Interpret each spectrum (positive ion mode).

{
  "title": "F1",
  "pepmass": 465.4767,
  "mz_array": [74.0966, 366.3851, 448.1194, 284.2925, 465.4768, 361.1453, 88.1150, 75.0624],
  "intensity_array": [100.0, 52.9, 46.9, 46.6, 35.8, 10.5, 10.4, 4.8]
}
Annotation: Likely formula C30H61N2O ([M]+, ion C30H61N2O+). This scan alone may not settle the call. It comes off at 5.1 min.
Annotated peaks: 465.4768 precursor; 74.0966 C4H12N+

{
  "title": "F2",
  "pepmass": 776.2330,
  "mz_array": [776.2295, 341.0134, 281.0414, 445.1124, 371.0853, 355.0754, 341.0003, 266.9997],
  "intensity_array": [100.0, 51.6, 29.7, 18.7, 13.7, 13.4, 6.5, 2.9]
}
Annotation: Reads as siloxane background ion. This scan alone may not settle the call. It comes off at 5.6 min.

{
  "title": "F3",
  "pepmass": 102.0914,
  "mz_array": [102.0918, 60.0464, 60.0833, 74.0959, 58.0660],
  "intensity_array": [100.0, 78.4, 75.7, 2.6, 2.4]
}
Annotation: Ion formula probably C5H12NO+. It comes off at 5.9 min.

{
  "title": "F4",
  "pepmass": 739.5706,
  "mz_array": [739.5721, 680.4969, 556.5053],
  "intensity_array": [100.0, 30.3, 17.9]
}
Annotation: Likely formula C40H81N2O6P ([M+Na]+, ion C40H81N2NaO6P+). It comes off at 6.2 min.
Annotated peaks: 739.5721 precursor; 680.4969 C37H72NNaO6P+ (C3H9N lost)

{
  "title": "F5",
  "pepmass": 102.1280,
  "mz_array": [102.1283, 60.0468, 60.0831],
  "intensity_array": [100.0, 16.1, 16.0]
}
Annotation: Ion formula probably C6H16N+. This scan alone may not settle the call. It comes off at 6.5 min.

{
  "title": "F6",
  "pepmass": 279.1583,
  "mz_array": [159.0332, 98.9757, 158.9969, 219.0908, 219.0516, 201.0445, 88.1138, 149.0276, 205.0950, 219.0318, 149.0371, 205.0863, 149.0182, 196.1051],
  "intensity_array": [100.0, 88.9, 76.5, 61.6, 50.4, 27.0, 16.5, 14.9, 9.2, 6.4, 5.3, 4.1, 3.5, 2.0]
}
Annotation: Probably not a sample metabolite as such: calcium adduct ion, CaC10H27N2O4+. It comes off at 6.6 min.

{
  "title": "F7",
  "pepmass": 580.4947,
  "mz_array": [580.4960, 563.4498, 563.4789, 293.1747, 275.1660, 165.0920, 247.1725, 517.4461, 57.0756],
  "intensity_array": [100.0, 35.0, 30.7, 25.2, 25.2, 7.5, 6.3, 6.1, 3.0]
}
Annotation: The ion is C35H66NO5+. This scan alone may not settle the call. It comes off at 6.8 min.

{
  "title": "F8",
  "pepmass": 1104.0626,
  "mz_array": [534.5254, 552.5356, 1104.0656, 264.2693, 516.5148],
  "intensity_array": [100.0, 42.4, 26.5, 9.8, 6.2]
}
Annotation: Ion formula probably C70H139N2O6+. Much of the strong signal is not assigned to this ion. It comes off at 7.1 min.

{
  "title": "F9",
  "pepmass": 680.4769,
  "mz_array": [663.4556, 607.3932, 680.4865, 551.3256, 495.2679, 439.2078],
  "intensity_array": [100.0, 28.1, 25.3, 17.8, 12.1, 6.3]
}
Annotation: Likely Tris(2,4-di-tert-butylphenyl)phosphate, CC(C)(C)c1ccc(OP(=O)(Oc2ccc(C(C)(C)C)cc2C(C)(C)C)Oc2ccc(C(C)(C)C)cc2C(C)(C)C)c(C(C)(C)C)c1 (C42H63O4P, [M+NH4]+). It comes off at 7.5 min.
Annotated peaks: 680.4865 precursor; 663.4556 C42H64O4P+ (NH3 lost); 607.3932 C38H56O4P+ (C4H11N lost); 551.3256 C34H48O4P+; 495.2679 C30H40O4P+
Candidates for C42H63O4P [M+NH4]+, with the chance of each: Tris(2,4-di-tert-butylphenyl)phosphate, CC(C)(C)c1ccc(OP(=O)(Oc2ccc(C(C)(C)C)cc2C(C)(C)C)Oc2ccc(C(C)(C)C)cc2C(C)(C)C)c(C(C)(C)C)c1, p=73%; tris(3,5-ditert-butylphenyl) phosphate, CC(C)(C)c1cc(OP(=O)(Oc2cc(C(C)(C)C)cc(C(C)(C)C)c2)Oc2cc(C(C)(C)C)cc(C(C)(C)C)c2)cc(C(C)(C)C)c1, p=4%; none of these, p=23%

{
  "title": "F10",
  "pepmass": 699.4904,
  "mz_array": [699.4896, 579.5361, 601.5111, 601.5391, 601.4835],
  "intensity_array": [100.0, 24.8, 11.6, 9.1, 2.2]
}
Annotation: Likely the lipid PA 34:0 (C37H73O8P, [M+Na]+). It comes off at 7.6 min.
Annotated peaks: 699.4896 precursor; 579.5361 C35H72NaO4+

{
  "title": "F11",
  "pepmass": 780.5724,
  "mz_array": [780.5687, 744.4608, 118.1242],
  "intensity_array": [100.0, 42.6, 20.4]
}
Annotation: Ion formula probably C45H81NO7P+. What was isolated is the M+2 isotope of that ion. It comes off at 7.6 min.

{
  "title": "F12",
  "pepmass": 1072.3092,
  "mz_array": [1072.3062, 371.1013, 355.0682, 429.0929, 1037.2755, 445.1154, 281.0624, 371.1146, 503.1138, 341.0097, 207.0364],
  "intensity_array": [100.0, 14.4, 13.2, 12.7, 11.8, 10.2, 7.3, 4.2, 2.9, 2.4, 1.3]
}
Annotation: Reads as siloxane background ion. It comes off at 7.7 min.

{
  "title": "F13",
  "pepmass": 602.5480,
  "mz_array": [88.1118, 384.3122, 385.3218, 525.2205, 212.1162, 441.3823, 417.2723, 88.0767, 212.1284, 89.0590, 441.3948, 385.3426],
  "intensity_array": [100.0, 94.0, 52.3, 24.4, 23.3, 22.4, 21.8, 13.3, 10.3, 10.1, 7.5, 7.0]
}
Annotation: The ion is C37H73NNaO3+. This ion alone may not settle the call. It comes off at 7.7 min.

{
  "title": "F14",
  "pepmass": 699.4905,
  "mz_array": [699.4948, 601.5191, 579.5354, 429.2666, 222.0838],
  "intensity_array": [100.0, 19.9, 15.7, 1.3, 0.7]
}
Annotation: Ion formula probably C37H73NaO8P+. Class: Glycerophospholipids. It comes off at 8.0 min.
Annotated peaks: 699.4948 precursor; 601.5191 C37H70NaO4+ (H3PO4 lost); 579.5354 C35H72NaO4+

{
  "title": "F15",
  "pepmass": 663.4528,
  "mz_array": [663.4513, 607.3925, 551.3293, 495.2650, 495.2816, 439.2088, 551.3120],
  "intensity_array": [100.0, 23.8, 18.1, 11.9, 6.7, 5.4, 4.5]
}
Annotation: Likely Tris(2,4-di-tert-butylphenyl)phosphate, CC(C)(C)c1ccc(OP(=O)(Oc2ccc(C(C)(C)C)cc2C(C)(C)C)Oc2ccc(C(C)(C)C)cc2C(C)(C)C)c(C(C)(C)C)c1 (C42H63O4P, [M+H]+). Class: Organic phosphoric acids and derivatives. It comes off at 8.0 min.
Annotated peaks: 663.4513 precursor; 607.3925 C38H56O4P+ (C4H8 lost); 551.3293 C34H48O4P+; 495.2650 C30H40O4P+
Candidates for C42H63O4P [M+H]+, with the chance of each: Tris(2,4-di-tert-butylphenyl)phosphate, CC(C)(C)c1ccc(OP(=O)(Oc2ccc(C(C)(C)C)cc2C(C)(C)C)Oc2ccc(C(C)(C)C)cc2C(C)(C)C)c(C(C)(C)C)c1, p=77%; tris(3,5-ditert-butylphenyl) phosphate, CC(C)(C)c1cc(OP(=O)(Oc2cc(C(C)(C)C)cc(C(C)(C)C)c2)Oc2cc(C(C)(C)C)cc(C(C)(C)C)c2)cc(C(C)(C)C)c1, p=4%; none of these, p=19%

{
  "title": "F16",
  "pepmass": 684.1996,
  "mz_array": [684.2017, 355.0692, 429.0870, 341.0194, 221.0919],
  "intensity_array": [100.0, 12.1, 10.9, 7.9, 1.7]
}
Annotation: Reads as siloxane background ion. This scan alone may not settle the call. It comes off at 8.2 min.

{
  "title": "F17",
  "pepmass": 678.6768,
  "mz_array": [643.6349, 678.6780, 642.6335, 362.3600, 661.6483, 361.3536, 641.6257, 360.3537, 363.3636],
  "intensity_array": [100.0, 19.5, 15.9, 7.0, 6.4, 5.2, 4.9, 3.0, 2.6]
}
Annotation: Ion formula probably C44H88NO3+. It comes off at 9.2 min.
Annotated peaks: 678.6780 precursor; 661.6483 C44H85O3+ (NH3 lost); 643.6349 C44H83O2+ (H2O + NH3 lost); 642.6335 C44H82O2+•

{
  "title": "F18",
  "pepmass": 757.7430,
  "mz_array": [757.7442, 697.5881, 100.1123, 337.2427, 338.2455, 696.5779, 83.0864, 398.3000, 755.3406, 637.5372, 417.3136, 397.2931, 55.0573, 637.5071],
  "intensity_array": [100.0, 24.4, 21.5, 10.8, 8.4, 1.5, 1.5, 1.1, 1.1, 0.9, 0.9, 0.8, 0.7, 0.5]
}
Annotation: Fragments with one fitting formula: 100.1123 C6H14N+, 83.0864 C6H11+. No confident formula. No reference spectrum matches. It comes off at 9.2 min.

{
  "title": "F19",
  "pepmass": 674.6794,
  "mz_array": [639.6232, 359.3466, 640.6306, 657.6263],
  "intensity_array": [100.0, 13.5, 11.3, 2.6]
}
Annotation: Reads as inorganic or metal-containing ion. It comes off at 9.3 min.

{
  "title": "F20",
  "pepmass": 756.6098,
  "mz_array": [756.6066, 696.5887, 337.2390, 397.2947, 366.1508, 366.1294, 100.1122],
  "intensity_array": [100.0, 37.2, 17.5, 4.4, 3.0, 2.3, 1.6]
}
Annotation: Mass differences fit C2H4O2 to 696.5887. Tentative formulas, best first: C47H82NO6+ (100% of fragment height). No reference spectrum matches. It comes off at 9.3 min.

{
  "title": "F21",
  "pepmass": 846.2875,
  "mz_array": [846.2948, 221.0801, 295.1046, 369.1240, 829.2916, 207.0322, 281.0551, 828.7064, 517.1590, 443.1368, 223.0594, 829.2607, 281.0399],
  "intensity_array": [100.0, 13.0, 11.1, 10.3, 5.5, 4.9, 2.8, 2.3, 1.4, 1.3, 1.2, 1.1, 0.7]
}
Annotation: Reads as siloxane background ion. It comes off at 9.4 min.

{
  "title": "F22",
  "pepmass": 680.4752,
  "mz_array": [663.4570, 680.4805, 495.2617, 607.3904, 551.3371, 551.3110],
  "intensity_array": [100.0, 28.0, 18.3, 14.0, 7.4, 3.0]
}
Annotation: Likely Tris(2,4-di-tert-butylphenyl)phosphate, CC(C)(C)c1ccc(OP(=O)(Oc2ccc(C(C)(C)C)cc2C(C)(C)C)Oc2ccc(C(C)(C)C)cc2C(C)(C)C)c(C(C)(C)C)c1 (C42H63O4P, [M+NH4]+). Class: Organic phosphoric acids and derivatives. It comes off at 15.9 min.
Annotated peaks: 680.4805 precursor; 663.4570 C42H64O4P+ (NH3 lost); 607.3904 C38H56O4P+ (C4H11N lost)
Candidates for C42H63O4P [M+NH4]+, with the chance of each: Tris(2,4-di-tert-butylphenyl)phosphate, CC(C)(C)c1ccc(OP(=O)(Oc2ccc(C(C)(C)C)cc2C(C)(C)C)Oc2ccc(C(C)(C)C)cc2C(C)(C)C)c(C(C)(C)C)c1, p=73%; tris(3,5-ditert-butylphenyl) phosphate, CC(C)(C)c1cc(OP(=O)(Oc2cc(C(C)(C)C)cc(C(C)(C)C)c2)Oc2cc(C(C)(C)C)cc(C(C)(C)C)c2)cc(C(C)(C)C)c1, p=4%; none of these, p=23%

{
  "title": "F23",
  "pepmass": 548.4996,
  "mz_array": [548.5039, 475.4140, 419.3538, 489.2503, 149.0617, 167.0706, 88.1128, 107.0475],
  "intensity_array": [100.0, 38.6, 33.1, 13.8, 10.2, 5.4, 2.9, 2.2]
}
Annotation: Likely Irganox 1076, CCCCCCCCCCCCCCCCCCOC(=O)CCc1cc(C(C)(C)C)c(O)c(C(C)(C)C)c1 or a close isomer (C35H62O3, [M+NH4]+). Class: Fatty Acyls. It comes off at 17.0 min.
Annotated peaks: 548.5039 precursor; 475.4140 C31H55O3+ (C4H11N lost); 419.3538 C27H47O3+; 167.0706 C9H11O3+
Candidates for C35H62O3 [M+NH4]+, with the chance of each: Irganox 1076, CCCCCCCCCCCCCCCCCCOC(=O)CCc1cc(C(C)(C)C)c(O)c(C(C)(C)C)c1, p=38%; octadecyl 3-(2,3-ditert-butyl-4-hydroxyphenyl)propanoate, CCCCCCCCCCCCCCCCCCOC(=O)CCc1ccc(O)c(C(C)(C)C)c1C(C)(C)C, p=3%; none of these, p=59%

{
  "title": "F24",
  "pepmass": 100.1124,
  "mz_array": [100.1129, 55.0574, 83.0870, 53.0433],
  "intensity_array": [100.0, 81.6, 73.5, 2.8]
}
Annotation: The ion is C6H14N+. It comes off at 17.9 min.

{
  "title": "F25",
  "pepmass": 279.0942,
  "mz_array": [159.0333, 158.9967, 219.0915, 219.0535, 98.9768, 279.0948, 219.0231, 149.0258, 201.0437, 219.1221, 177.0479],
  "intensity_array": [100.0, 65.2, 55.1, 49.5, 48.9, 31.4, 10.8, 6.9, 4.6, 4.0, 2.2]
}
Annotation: Reads as metal adduct ion. It comes off at 18.0 min.

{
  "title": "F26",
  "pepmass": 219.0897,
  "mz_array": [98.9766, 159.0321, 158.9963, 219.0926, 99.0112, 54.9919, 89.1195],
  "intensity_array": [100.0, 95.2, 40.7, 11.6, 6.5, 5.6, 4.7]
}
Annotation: Reads as metal adduct ion. It comes off at 18.1 min.

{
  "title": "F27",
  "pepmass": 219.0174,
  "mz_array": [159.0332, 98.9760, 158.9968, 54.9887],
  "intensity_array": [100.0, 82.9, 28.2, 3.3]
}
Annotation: Probably not a sample metabolite as such: calcium adduct ion, CaC4H9N3O5+. It comes off at 18.5 min.

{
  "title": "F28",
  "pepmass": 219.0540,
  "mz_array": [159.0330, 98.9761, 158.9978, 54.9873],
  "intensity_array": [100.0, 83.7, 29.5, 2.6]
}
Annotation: Reads as metal adduct ion. It comes off at 18.7 min.

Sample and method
Organism or sample type: Rattus norvegicus
Method: positive mode
Run type: standard
Material: lipid standards
Project: Metabolomics Workbench ST000671 - GNPS - LCR/HCR rat mitochondrial study
